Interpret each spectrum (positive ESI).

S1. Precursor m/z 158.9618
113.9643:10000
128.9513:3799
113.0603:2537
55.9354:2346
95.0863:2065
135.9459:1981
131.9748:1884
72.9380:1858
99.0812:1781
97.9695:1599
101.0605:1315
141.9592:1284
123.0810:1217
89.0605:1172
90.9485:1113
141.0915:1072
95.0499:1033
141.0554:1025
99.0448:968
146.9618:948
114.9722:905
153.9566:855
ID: Reads as inorganic or metal-containing ion. (p = 0.80). RT 536 s.

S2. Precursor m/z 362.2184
362.2179:10000 C17H32NO7+ precursor
165.0915:3977 C10H13O2+
239.1284:3762
85.0292:1797 C4H5O2+
183.1022:1740 C10H15O3+
201.1127:1655 C10H17O4+
60.0818:1406 C3H10N+
95.0862:1284 C7H11+
155.1071:976 C9H15O2+
86.0972:921 C5H12N+
137.0966:875 C9H13O+
70.0660:738 C4H8N+
84.0816:703 C5H10N+
139.0758:646 C8H11O2+
285.1343:523 C14H21O6+ (C3H11NO lost)
116.0712:439 C5H10NO2+
144.1024:427 C7H14NO2+
267.1234:387 C14H19O5+ (C3H13NO2 lost)
229.1076:344 C11H17O5+
156.0773:339
72.0817:336 C4H10N+
110.0719:310
ID: Probably CAR 10:1;O3, C17H31NO7, as [M+H]+. (p = 0.87). RT 536 s.

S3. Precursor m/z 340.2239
340.2242:10000 C17H30N3O4+ precursor
84.0816:3586 C5H10N+
295.2027:2015 C16H27N2O3+ (CH3NO lost)
211.1449:1882 C11H19N2O2+
70.0661:1852 C4H8N+
130.0868:1707 C6H12NO2+
86.0972:1431 C5H12N+
116.0712:1331 C5H10NO2+
276.1352:957
72.0817:850 C4H10N+
294.1464:713
322.1408:662
110.0719:531 C5H8N3+
120.0814:528 C8H10N+
224.0786:526
129.1028:460 C6H13N2O+
240.0331:452
84.0452:401 C4H6NO+
156.0771:343 C6H10N3O2+
114.0668:331 C4H8N3O+
128.0713:280 C6H10NO2+
147.1134:267 C6H15N2O2+
ID: Tentative composition C17H30N3O4+. Another ion of the same compound would help confirm this. (p = 0.88). RT 537 s.

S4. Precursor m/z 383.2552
72.0817:10000 C4H10N+
89.1081:7847 C4H13N2+
365.2449:7739 C20H33N2O4+ (H2O lost)
70.0660:4456 C4H8N+
367.1299:3826
84.0816:3792 C5H10N+
383.2561:3262 C20H35N2O5+ precursor
116.0712:3013 C5H10NO2+
348.2180:2458 C20H30NO4+ (H2O + NH3 lost)
86.0972:2314 C5H12N+
127.0871:1761 C6H11N2O+
173.1291:1708 C8H17N2O2+
338.2085:1498
231.1385:1429
130.0867:1292 C6H12NO2+
110.0719:1234
347.2341:1213 C20H31N2O3+ (2 H2O lost)
155.0820:1151 C7H11N2O2+
209.0808:1082
213.1269:1074
294.1711:1031 C16H24NO4+ (C4H11NO lost)
115.0871:975 C5H11N2O+
ID: C20H35N2O5+; most likely C20H34N2O5 as [M+H]+. No structure assigned. (p = 0.89). RT 538 s.

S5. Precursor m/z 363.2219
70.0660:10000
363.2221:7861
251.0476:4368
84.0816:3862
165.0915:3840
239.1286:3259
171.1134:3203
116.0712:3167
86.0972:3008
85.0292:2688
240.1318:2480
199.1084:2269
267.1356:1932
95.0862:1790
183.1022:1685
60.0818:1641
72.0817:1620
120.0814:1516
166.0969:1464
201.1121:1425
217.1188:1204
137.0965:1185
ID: Probably CAR 10:1;O3, C17H31NO7, as [M+H]+. What was isolated is the M+1 isotope of that ion. (p = 0.76). RT 539 s.

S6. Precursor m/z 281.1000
136.0621:10000
162.0413:7651 C6H4N5O+
120.0660:1370 C4H10NO3+
281.1003:700 C10H13N6O4+ precursor
ID: [M+H]+ of C10H12N6O4; best candidate, uncertain: 3-hydroxy-2-(7H-purin-6-ylcarbamoylamino)butanoic acid, CC(O)C(NC(=O)Nc1ncnc2nc[nH]c12)C(=O)O. (p = 0.66). RT 539 s.
Candidates for C10H12N6O4 [M+H]+, with the chance of each: 3-hydroxy-2-(7H-purin-6-ylcarbamoylamino)butanoic acid, CC(O)C(NC(=O)Nc1ncnc2nc[nH]c12)C(=O)O 0.66; none of these 0.34

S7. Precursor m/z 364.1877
70.0660:10000 C4H8N+
171.1132:4170 C8H15N2O2+
199.1083:2952 C9H15N2O3+
267.1348:2302 C13H19N2O4+ (C5H7NO lost)
114.0667:2228 C4H8N3O+
217.1187:1664 C9H17N2O4+
116.0711:1512 C5H10NO2+
221.1289:1428 C12H17N2O2+
120.0813:930 C8H10N+
166.0861:749 C9H12NO2+
84.0816:748 C5H10N+
364.1868:662 C18H26N3O5+ precursor
74.0609:641 C3H8NO+
86.0972:586 C5H12N+
181.0977:483 C9H13N2O2+
249.1237:399
72.0816:361
ID: Tentatively Pro-Thr-Phe, CC(O)C(NC(=O)C1CCCN1)C(=O)NC(Cc1ccccc1)C(=O)O or a related isomer (C18H25N3O5, [M+H]+). (p = 0.70). RT 539 s.
Candidates for C18H25N3O5 [M+H]+, with the chance of each: Pro-Thr-Phe, CC(O)C(NC(=O)C1CCCN1)C(=O)NC(Cc1ccccc1)C(=O)O 0.70; none of these 0.30

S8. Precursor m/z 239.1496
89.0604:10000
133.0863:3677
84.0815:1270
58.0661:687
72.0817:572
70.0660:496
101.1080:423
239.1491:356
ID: Small ions: 89.0604 C4H9O2+, 84.0815 C5H10N+, 72.0817 C4H10N+, 58.0661 C3H8N+. Commonly read as 89.0604 (polyethylene glycol unit), though other structures fit. Formula: undetermined. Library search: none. RT 539 s.

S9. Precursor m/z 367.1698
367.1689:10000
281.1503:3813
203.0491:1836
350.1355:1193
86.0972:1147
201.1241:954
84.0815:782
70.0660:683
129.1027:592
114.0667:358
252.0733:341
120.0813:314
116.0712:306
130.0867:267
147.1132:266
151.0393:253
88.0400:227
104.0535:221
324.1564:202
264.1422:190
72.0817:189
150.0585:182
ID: Small ions: 147.1132 C6H15N2O2+, 120.0813 C8H10N+, 116.0712 C5H10NO2+, 114.0667 C4H8N3O+, 88.0400 C3H6NO2+, 86.0972 C5H12N+, 84.0815 C5H10N+, 70.0660 C4H8N+. Commonly read as 86.0972 (leucine or isoleucine immonium), 84.0815 (lysine or pipecolate immonium), 70.0660 (proline immonium), though other structures fit. Formula: undetermined. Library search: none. RT 539 s.

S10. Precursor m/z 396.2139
187.1445:10000 C9H19N2O2+
215.1396:1119 C10H19N2O3+
86.0972:1057 C5H12N+
101.0716:668 C4H9N2O+
182.0818:623 C9H12NO3+
396.2136:448 C19H30N3O6+ precursor
136.0761:333
143.1183:324
ID: C19H30N3O6+; most likely C19H29N3O6 as [M+H]+. No structure assigned. Class: Polypeptides. (p = 0.99). RT 540 s.
Candidates for C19H29N3O6 [M+H]+, with the chance of each: Thr-Leu-Tyr, CC(C)CC(NC(=O)C(N)C(C)O)C(=O)NC(Cc1ccc(O)cc1)C(=O)O 0.27; Thr-Ile-Tyr, CCC(C)C(NC(=O)C(N)C(C)O)C(=O)NC(Cc1ccc(O)cc1)C(=O)O 0.11; none of these 0.62

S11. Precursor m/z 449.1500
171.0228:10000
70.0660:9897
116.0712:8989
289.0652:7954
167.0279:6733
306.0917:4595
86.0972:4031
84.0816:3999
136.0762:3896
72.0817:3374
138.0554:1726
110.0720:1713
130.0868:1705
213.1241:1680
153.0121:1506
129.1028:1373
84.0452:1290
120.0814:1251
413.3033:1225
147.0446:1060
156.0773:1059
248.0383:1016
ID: Small ions: 156.0773 C6H10N3O2+, 130.0868 C6H12NO2+, 120.0814 C8H10N+, 116.0712 C5H10NO2+, 86.0972 C5H12N+, 84.0816 C5H10N+, 84.0452 C4H6NO+, 72.0817 C4H10N+, 70.0660 C4H8N+. Commonly read as 86.0972 (leucine or isoleucine immonium), 84.0816 (lysine or pipecolate immonium), 70.0660 (proline immonium), though other structures fit. Candidate ion formulas, none certain: C20H25N4O6S+ (97% of fragment height). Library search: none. RT 540 s.

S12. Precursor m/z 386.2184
267.1235:10000 C14H19O5+
386.2187:5654 C19H32NO7+ precursor
60.0818:1880 C3H10N+
121.1018:1382 C9H13+
85.0292:1375 C4H5O2+
86.0972:1234 C5H12N+
70.0660:1042 C4H8N+
84.0816:918 C5H10N+
165.0916:900 C10H13O2+
116.0712:752 C5H10NO2+
72.0817:519 C4H10N+
136.0763:495 C8H10NO+
144.1024:453 C7H14NO2+
114.0668:442
110.0719:436
119.0861:435 C9H11+
123.0811:417 C8H11O+
137.0965:411 C9H13O+
120.0814:386
268.1273:352
130.0869:347
ID: Tentative composition C19H32NO7+. (p = 0.57). RT 540 s.

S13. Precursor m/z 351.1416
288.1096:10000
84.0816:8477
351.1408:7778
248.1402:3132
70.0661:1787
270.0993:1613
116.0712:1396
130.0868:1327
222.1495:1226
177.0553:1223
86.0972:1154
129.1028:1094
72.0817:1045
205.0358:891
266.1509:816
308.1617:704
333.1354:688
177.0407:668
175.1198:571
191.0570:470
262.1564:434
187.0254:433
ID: Candidate ion formulas, none certain: C14H19N6O5+ (87% of fragment height). If right, neutral C14H18N6O5, [M+H]+. Assuming C14H19N6O5+: fragments: 288.1096 C13H14N5O3+, 270.0993 C13H12N5O2+, 248.1402 C13H18N3O2+, 205.0358 C8H5N4O3+, 191.0570 C8H7N4O2+, 177.0553 C10H9O3+, 177.0407 C7H5N4O2+, 175.1198 C6H15N4O2+, 130.0868 C6H12NO2+, 129.1028 C6H13N2O+, 116.0712 C5H10NO2+, 86.0972 C5H12N+, 84.0816 C5H10N+, 72.0817 C4H10N+, 70.0661 C4H8N+. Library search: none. RT 540 s.

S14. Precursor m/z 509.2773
509.2786:10000 C28H37N4O5+ precursor
229.2028:9736 C11H25N4O+
214.1920:6797 C11H24N3O+
136.0761:6426 C8H10NO+
169.1340:5425 C9H17N2O+
116.0712:5293 C5H10NO2+
98.0971:4465 C6H12N+
84.0815:4072 C5H10N+
155.1183:3357 C8H15N2O+
201.0698:2859
86.0972:2389 C5H12N+
129.1391:2219 C7H17N2+
110.0719:2198 C5H8N3+
213.1241:2137 C10H17N2O3+
100.0763:1738 C5H10NO+
72.0817:1569 C4H10N+
263.1147:1562 C12H15N4O3+
435.1930:1448 C25H27N2O5+ (C3H10N2 lost)
195.0657:1356 C10H11O4+
211.1084:1334 C10H15N2O3+
171.1497:1159 C9H19N2O+
129.1028:1149 C6H13N2O+
ID: C28H37N4O5+; most likely C28H36N4O5 as [M+H]+. No structure assigned. This scan alone may not settle the call. (p = 0.84). RT 541 s.

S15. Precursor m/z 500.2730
155.0818:10000 C7H11N2O2+
127.0870:5000 C6H11N2O+
70.0660:4902 C4H8N+
72.0816:3853 C4H10N+
86.0972:2898 C5H12N+
229.1188:2368 C10H17N2O4+
116.0711:1958 C5H10NO2+
254.1142:1787 C11H16N3O4+
226.1555:1714 C11H20N3O2+
254.1506:1615 C12H20N3O3+
156.0767:1506 C6H10N3O2+
84.0815:1464 C5H10N+
169.1340:1219 C9H17N2O+
110.0718:1188 C5H8N3+
183.1135:1064 C9H15N2O2+
129.1027:1017 C6H13N2O+
236.1401:703 C12H18N3O2+
201.1243:558 C9H17N2O3+
197.1291:535 C10H17N2O2+
187.1083:460 C8H15N2O3+
114.0668:456 C4H8N3O+
130.0867:455 C6H12NO2+
ID: Tentative composition C22H38N5O8+. Another ion of the same compound would help confirm this. (p = 0.77). RT 541 s.

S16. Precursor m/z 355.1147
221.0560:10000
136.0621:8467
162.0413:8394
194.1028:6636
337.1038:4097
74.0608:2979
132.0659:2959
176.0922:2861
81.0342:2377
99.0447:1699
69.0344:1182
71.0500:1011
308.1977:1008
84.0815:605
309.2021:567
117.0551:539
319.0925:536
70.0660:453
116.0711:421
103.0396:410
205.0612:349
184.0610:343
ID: Small ions: 132.0659 C5H10NO3+, 117.0551 C5H9O3+, 99.0447 C5H7O2+, 84.0815 C5H10N+, 81.0342 C5H5O+, 74.0608 C3H8NO+, 71.0500 C4H7O+, 69.0344 C4H5O+. Formula: undetermined. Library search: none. RT 541 s.

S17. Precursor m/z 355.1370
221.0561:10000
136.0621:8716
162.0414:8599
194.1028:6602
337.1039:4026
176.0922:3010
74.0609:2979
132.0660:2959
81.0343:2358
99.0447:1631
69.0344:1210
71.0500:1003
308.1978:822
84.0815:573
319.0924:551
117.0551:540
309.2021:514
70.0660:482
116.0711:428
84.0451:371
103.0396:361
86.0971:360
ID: Small ions: 132.0660 C5H10NO3+, 117.0551 C5H9O3+, 99.0447 C5H7O2+, 84.0815 C5H10N+, 81.0343 C5H5O+, 74.0609 C3H8NO+, 71.0500 C4H7O+, 69.0344 C4H5O+. Formula: undetermined. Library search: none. RT 541 s.

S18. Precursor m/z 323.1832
60.0566:10000
127.0870:6309 C6H11N2O+
264.1349:3184 C13H18N3O3+ (CH5N3 lost)
58.0661:687 C3H8N+
219.0771:650 C11H11N2O3+
238.1557:605 C12H20N3O2+ (C2H3N3O lost)
84.0816:577 C5H10N+
176.0712:407 C10H10NO2+
101.1080:401 C5H13N2+
ID: Tentative composition C14H23N6O3+. (p = 0.58). RT 542 s.

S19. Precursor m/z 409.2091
200.1398:10000 C9H18N3O2+
86.0971:4424 C5H12N+
183.1134:2307 C9H15N2O2+
155.1182:1423 C8H15N2O+
228.1349:735 C10H18N3O3+
182.0818:679 C9H12NO3+
136.0761:605 C8H10NO+
84.0816:493 C5H10N+
70.0660:472 C4H8N+
141.1026:420 C7H13N2O+
375.1562:367
156.0771:333
333.1453:314
ID: Tentatively Asn-Leu-Tyr, CC(C)CC(NC(=O)C(N)CC(N)=O)C(=O)NC(Cc1ccc(O)cc1)C(=O)O or a related isomer (C19H28N4O6, [M+H]+). Class: Polypeptides. (p = 0.52). RT 542 s.
Candidates for C19H28N4O6 [M+H]+, with the chance of each: Asn-Leu-Tyr, CC(C)CC(NC(=O)C(N)CC(N)=O)C(=O)NC(Cc1ccc(O)cc1)C(=O)O 0.42; Asn-Ile-Tyr, CCC(C)C(NC(=O)C(N)CC(N)=O)C(=O)NC(Cc1ccc(O)cc1)C(=O)O 0.10; none of these 0.48

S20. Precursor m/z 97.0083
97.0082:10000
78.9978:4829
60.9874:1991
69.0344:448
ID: Neutral losses: H2O to 78.9978, 2 H2O to 60.9874. Formula: undetermined. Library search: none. RT 543 s.

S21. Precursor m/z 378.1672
70.0660:10000 C4H8N+
138.0555:5239 C7H8NO2+
231.0983:4885 C9H15N2O5+
84.0816:2039 C5H10N+
116.0712:2008 C5H10NO2+
86.0972:1951 C5H12N+
120.0814:1942 C8H10N+
215.1399:1713 C10H19N2O3+
72.0817:1565 C4H10N+
168.0662:1410 C8H10NO3+
187.1448:1389 C9H19N2O2+
126.0555:1381 C6H8NO2+
213.0878:1340 C9H13N2O4+
185.0929:1238 C8H13N2O3+
204.0874:1107 C8H14NO5+
186.0769:1090 C8H12NO4+
130.0868:1071 C6H12NO2+
144.0660:1020 C6H10NO3+
217.1345:928 C13H17N2O+
110.0719:849 C5H8N3+
84.0452:754 C4H6NO+
234.1244:719 C12H16N3O2+
ID: Tentatively Asp-Phe-Pro, NC(CC(=O)O)C(=O)NC(Cc1ccccc1)C(=O)N1CCCC1C(=O)O or a related isomer (C18H23N3O6, [M+H]+). This scan alone may not settle the call. (p = 0.52). RT 544 s.
Candidates for C18H23N3O6 [M+H]+, with the chance of each: Asp-Phe-Pro, NC(CC(=O)O)C(=O)NC(Cc1ccccc1)C(=O)N1CCCC1C(=O)O 0.52; none of these 0.48

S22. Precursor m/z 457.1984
70.0661:10000 C4H8N+
422.1615:8008 C24H24NO6+ (H2O + NH3 lost)
72.0817:7539 C4H10N+
323.0926:6367 C19H15O5+
86.0972:5649 C5H12N+
201.0554:5225 C12H9O3+
439.1878:4292 C24H27N2O6+ (H2O lost)
84.0816:4150 C5H10N+
116.0712:3689 C5H10NO2+
114.0668:3164
229.1553:3074 C11H21N2O3+
256.0614:2739 C14H10NO4+
298.1084:2057 C17H16NO4+
129.1028:1678 C6H13N2O+
110.0719:1637
130.0868:1527 C6H12NO2+
156.0773:1295
394.1663:1164 C23H24NO5+ (CH5NO2 lost)
136.0763:1068 C8H10NO+
213.1243:1066 C10H17N2O3+
84.0452:991 C4H6NO+
231.0981:947 C9H15N2O5+
ID: C24H29N2O7+; most likely C24H28N2O7 as [M+H]+. No structure assigned. (p = 0.76). RT 544 s.
Candidates for C24H28N2O7 [M+H]+, with the chance of each: COc1cc(C2c3cc(O)c(OC)cc3C=C(C(=O)O)C2C(=O)NCCCCN)ccc1O (in silico) 0.11; none of these 0.89

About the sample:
Species: Mus musculus
Acquired on: Q-Exactive
Study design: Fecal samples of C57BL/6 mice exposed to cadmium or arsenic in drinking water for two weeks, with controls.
Method: nanoLC Q-Exactive positive DDA
Time: 2 weeks exposure
Strain: C57BL/6
Material: feces
Medium: drinking water
Study: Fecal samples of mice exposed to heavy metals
